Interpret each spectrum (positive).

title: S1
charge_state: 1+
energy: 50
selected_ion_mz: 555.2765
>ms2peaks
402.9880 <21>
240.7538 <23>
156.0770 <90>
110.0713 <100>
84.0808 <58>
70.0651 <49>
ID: Fragments with one fitting formula: 156.0770 C6H10N3O2+, 110.0713 C5H8N3+, 84.0808 C5H10N+, 70.0651 C4H8N+. Eluted at 13.6 min.

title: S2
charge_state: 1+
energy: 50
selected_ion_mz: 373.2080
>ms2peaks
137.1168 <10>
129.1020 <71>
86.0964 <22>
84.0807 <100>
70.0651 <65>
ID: Peaks explained: 129.1020 C6H13N2O+, 86.0964 C5H12N+, 84.0807 C5H10N+, 70.0651 C4H8N+. Best ion formula, uncertain: C16H29N4O6+. Estimated probability 0.85. Eluted at 13.6 min.

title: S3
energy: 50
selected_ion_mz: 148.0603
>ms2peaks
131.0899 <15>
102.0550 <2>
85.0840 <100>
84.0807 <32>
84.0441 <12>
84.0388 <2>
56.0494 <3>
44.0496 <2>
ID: The ion is C5H10NO4+. Possibly formed in the source. Some main peaks are unassigned, so the spectrum may be mixed. The spectrum may be mixed. Eluted at 13.6 min.

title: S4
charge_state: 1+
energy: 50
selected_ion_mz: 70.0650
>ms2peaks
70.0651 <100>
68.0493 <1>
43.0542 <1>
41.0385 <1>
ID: Precursor loses HCN to 43.0542. Fragments: 43.0542 C3H7+, 41.0385 C3H5+. The ion is C4H8N+. Estimated probability 0.99. Eluted at 13.6 min.

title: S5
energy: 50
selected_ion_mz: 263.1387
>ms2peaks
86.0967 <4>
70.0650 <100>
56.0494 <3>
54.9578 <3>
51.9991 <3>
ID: Best ion formula, uncertain: C14H19N2O3+. Estimated probability 0.80. Eluted at 13.6 min.

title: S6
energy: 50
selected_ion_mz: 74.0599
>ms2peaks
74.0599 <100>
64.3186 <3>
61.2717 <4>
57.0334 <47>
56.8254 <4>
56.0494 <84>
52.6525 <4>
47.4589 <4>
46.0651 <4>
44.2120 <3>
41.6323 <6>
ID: Precursor loses NH3 to 57.0334, H2O to 56.0494. Fragment formulas: 57.0334 C3H5O+, 56.0494 C3H6N+. The ion is C3H8NO+. Possibly formed in the source. Estimated probability 1.00. Eluted at 13.6 min.

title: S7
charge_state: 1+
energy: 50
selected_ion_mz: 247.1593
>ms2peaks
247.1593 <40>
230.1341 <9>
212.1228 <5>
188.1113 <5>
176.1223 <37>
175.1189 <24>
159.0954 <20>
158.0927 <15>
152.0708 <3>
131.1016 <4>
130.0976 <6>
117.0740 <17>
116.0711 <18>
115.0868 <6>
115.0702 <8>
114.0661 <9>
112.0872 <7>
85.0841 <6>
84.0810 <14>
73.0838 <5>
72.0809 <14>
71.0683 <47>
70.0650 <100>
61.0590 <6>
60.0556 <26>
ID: Ion C9H20N5O3+, likely [M+H]+ of C9H19N5O3; structure open. The selected precursor is its M+1 isotope peak. Estimated probability 0.82. Eluted at 13.6 min.

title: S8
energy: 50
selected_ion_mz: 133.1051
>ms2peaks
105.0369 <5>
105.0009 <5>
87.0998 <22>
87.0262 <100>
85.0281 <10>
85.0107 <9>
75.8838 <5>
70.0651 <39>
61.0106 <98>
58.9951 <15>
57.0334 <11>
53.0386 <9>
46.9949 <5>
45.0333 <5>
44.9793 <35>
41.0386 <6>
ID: The ion is C6H14NO2+. The selected precursor is its M+1 isotope peak. The spectrum may be mixed. Eluted at 13.6 min.

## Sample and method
Organism: Escherichia coli
Mass spectrometer: Thermo Orbitrap Exploris 240
Strain: clinical isolate
Material: culture supernatant
Time: 4 h
Dose: 4x MIC
Project: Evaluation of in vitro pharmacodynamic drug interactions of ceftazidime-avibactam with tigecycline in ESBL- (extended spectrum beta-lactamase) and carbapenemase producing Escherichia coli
